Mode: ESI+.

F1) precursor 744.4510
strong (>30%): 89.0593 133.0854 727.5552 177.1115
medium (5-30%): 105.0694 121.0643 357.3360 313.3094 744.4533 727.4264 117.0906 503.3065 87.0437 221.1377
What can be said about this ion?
Ion C38H66NO13+, likely [M+NH4]+ of C38H62O13; structure open. A better scan would help confirm this. Estimated probability 0.83. The spectrum may be mixed. It comes off at 1.9 min. Collision energy 35.
Candidates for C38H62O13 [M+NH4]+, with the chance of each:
CC(c1ccccc1)c1ccc(OCCOCCOCCOCCOCCOCCOCCOCCOCCOCCOCCOCCO)cc1 (in silico): 0.10
OCCOCCOCCOCCOCCOCCOCCOCCOCCOCCOCCOCCOc1ccc(CCc2ccccc2)cc1 (in silico): 0.04
something else: 0.86

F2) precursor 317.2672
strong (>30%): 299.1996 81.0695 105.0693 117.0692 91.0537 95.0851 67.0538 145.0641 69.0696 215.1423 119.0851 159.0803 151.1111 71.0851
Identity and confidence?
Ion C18H37O4+, likely [M+H]+ of C18H36O4; structure open. Class: Fatty Acyls. A better scan would help confirm this. Estimated probability 0.81. It comes off at 1.8 min. Collision energy 35.

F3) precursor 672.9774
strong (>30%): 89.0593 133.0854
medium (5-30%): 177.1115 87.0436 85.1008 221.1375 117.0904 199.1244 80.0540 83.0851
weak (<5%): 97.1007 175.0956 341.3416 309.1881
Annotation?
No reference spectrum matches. No formula scored well. It comes off at 2.0 min. Collision energy 35.

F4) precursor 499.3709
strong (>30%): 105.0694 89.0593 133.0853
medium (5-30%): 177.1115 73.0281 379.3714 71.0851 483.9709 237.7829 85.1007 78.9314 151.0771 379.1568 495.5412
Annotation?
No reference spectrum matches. No formula scored well. It comes off at 2.0 min. Collision energy 35.

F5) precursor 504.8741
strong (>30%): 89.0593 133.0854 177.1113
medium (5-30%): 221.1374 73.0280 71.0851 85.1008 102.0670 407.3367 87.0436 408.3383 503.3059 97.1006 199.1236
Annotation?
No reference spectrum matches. No formula scored well. The spectrum may be mixed. It comes off at 1.9 min. Collision energy 35.

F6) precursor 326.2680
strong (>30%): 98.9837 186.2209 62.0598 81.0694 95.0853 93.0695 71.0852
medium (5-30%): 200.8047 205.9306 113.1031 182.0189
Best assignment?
Fragments: 186.2209 C12H28N+, 95.0853 C7H11+, 81.0694 C6H9+, 62.0598 C2H8NO+. Best ion formula, uncertain: C19H36NO3+. Estimated probability 0.69. It comes off at 1.8 min. Collision energy 35.

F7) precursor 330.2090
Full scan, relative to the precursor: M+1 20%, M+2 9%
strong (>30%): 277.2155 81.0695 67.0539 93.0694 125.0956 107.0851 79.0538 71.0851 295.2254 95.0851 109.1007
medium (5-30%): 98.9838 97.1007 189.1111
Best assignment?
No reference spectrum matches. No formula scored well. It comes off at 1.9 min. Collision energy 35.

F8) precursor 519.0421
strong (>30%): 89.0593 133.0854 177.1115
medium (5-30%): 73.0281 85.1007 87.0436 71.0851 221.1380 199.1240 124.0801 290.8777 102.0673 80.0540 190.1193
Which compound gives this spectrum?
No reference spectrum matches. No formula scored well. The spectrum may be mixed. It comes off at 1.9 min. Collision energy 35.

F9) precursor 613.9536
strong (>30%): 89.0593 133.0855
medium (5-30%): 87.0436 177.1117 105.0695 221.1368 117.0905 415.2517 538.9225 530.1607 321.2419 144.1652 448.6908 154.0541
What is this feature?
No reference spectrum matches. Candidate ion formulas, none certain: C12H19KNO21P2+ (60% of fragment height). It comes off at 1.9 min. Collision energy 35.

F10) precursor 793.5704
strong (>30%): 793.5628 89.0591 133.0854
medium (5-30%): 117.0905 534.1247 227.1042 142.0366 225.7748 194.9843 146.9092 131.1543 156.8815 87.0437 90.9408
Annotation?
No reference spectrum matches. No formula scored well. It comes off at 1.9 min. Collision energy 35.

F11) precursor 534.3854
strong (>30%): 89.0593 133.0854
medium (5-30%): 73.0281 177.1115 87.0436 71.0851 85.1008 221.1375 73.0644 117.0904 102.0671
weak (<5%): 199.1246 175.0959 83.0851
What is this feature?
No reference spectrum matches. No formula scored well. The spectrum may be mixed. It comes off at 1.9 min. Collision energy 35.

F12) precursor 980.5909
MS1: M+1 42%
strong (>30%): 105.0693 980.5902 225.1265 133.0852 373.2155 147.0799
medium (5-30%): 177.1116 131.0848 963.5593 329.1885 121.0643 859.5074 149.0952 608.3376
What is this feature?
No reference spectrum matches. No formula scored well. It comes off at 1.9 min. Collision energy 35.

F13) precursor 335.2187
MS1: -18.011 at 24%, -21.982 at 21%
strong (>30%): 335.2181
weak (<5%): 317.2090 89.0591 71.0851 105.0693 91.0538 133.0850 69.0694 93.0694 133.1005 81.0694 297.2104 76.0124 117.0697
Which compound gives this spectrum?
Ion C18H32NaO4+, likely [M+Na]+ of C18H32O4; structure open. Another ion of the same compound would help confirm this. Estimated probability 0.90. It comes off at 1.8 min. Collision energy 35.

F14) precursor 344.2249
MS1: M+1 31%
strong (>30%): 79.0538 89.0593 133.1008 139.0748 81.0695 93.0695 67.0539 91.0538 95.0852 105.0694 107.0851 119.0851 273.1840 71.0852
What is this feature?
Best ion formula, uncertain: C18H34NO3S+. This spectrum alone may not be enough to confirm it. Estimated probability 0.63. It comes off at 1.9 min. Collision energy 35.

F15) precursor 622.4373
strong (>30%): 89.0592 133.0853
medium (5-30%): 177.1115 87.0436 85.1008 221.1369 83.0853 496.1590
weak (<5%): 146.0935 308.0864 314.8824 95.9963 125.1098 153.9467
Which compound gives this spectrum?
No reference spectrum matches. No formula scored well. It comes off at 2.0 min. Collision energy 35.

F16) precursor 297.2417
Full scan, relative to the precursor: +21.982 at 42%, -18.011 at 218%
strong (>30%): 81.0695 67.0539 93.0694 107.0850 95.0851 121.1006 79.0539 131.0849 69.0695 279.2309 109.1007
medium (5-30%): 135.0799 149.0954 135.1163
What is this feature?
Peaks explained: 93.0694 C7H9+, 81.0695 C6H9+, 67.0539 C5H7+. A weak lead: FA 18:2;O, C18H32O3, [M+H]+. Estimated probability 0.54. It comes off at 2.0 min. Collision energy 35.

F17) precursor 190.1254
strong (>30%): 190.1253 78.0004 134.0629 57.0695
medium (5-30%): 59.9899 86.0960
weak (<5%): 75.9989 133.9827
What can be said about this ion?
Fragment formulas: 134.0629 C5H12NOS+, 78.0004 CH4NOS+. Ion C9H20NOS+, likely [M+H]+ of C9H19NOS; structure open. Estimated probability 0.86. It comes off at 1.9 min. Collision energy 35.

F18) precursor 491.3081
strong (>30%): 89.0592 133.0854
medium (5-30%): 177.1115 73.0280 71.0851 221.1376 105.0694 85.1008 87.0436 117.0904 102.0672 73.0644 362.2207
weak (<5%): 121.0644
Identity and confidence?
Reads as multiply charged ion. Another ion of the same compound would help confirm this. Estimated probability 0.90. The spectrum may be mixed. It comes off at 1.9 min. Collision energy 35.

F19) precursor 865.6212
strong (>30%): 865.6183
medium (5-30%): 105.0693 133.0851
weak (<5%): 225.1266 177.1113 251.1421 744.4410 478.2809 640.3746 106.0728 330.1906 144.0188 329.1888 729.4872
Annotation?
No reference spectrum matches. No formula scored well. It comes off at 1.8 min. Collision energy 35.

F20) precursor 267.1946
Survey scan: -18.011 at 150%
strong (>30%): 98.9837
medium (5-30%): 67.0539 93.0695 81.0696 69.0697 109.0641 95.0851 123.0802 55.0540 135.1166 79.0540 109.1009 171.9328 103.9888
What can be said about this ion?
The ion is C16H27O3+. A better scan would help confirm this. Much of the strong signal is not assigned to this ion. It comes off at 1.9 min. Collision energy 35.

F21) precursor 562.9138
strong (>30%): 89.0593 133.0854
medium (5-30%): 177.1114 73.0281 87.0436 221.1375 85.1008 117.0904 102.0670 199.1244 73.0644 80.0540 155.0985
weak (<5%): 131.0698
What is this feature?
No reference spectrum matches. No formula scored well. The spectrum may be mixed. It comes off at 1.9 min. Collision energy 35.

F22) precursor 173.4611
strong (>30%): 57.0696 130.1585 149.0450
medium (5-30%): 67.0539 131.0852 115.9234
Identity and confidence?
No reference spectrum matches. No formula scored well. It comes off at 1.9 min. Collision energy 35.

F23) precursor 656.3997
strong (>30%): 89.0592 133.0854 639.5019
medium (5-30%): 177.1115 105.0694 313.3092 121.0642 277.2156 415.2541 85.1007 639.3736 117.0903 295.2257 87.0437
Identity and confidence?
Ion C34H58NO11+, likely [M+NH4]+ of C34H54O11; structure open. A better scan would help confirm this. Estimated probability 0.91. The spectrum may be mixed. It comes off at 1.8 min. Collision energy 35.
Candidates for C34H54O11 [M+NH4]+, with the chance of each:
CC(c1ccccc1)c1ccc(OCCOCCOCCOCCOCCOCCOCCOCCOCCOCCO)cc1 (in silico): 0.07
CC(c1ccccc1)c1ccccc1OCCOCCOCCOCCOCCOCCOCCOCCOCCOCCO (in silico): 0.03
something else: 0.90

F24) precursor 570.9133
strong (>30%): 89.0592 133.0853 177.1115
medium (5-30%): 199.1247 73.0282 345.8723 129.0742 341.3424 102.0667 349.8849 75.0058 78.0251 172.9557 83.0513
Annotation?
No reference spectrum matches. No formula scored well. The spectrum may be mixed. It comes off at 2.0 min. Collision energy 35.

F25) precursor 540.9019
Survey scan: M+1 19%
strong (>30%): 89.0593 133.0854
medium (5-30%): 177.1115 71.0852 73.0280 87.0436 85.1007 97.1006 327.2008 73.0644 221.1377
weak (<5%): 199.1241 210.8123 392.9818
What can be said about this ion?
Reads as multiply charged ion. Another ion of the same compound would help confirm this. Estimated probability 0.90. It comes off at 1.9 min. Collision energy 35.

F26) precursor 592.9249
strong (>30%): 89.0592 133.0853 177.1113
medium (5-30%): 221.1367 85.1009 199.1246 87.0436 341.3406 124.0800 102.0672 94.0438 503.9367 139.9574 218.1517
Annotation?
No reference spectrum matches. No formula scored well. The spectrum may be mixed. It comes off at 2.0 min. Collision energy 35.

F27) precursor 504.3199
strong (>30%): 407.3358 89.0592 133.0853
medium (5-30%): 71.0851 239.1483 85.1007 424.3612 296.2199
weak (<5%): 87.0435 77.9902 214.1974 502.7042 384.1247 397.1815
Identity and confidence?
Peaks explained: 407.3358 C22H47O6+, 133.0853 C6H13O3+, 89.0592 C4H9O2+. [M+NH4]+ of C22H46O9S; probably C12-alkyl-5-ethoxy-sulfate, CCCCCCCCCCCCOCCOCCOCCOCCOCCOS(=O)(=O)O or a near isomer. Class: Organic sulfuric acids and derivatives. Estimated probability 0.71. The spectrum may be mixed. It comes off at 1.9 min. Collision energy 35.
Candidates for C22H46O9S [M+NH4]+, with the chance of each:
C12-alkyl-5-ethoxy-sulfate, CCCCCCCCCCCCOCCOCCOCCOCCOCCOS(=O)(=O)O: 0.71
something else: 0.29

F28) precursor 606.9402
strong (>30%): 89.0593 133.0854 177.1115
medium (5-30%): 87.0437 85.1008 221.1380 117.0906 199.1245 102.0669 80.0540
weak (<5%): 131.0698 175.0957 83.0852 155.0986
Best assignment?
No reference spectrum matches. No formula scored well. The spectrum may be mixed. It comes off at 2.0 min. Collision energy 35.

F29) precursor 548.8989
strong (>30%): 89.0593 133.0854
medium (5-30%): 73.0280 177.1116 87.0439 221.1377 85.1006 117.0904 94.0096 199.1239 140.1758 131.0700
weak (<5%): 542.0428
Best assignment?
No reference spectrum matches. No formula scored well. The spectrum may be mixed. It comes off at 2.0 min. Collision energy 35.

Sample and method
Sample origin: Homo sapiens
Acquired on: Obitrap ID-X Tribrid
Run details: method: HILIC, positive ESI, metabolomics; material: tibial bone; clinical group: deceased body donor; decomposition stage: Fresh; time: 2-10 days (fresh, pre-placement)
Study: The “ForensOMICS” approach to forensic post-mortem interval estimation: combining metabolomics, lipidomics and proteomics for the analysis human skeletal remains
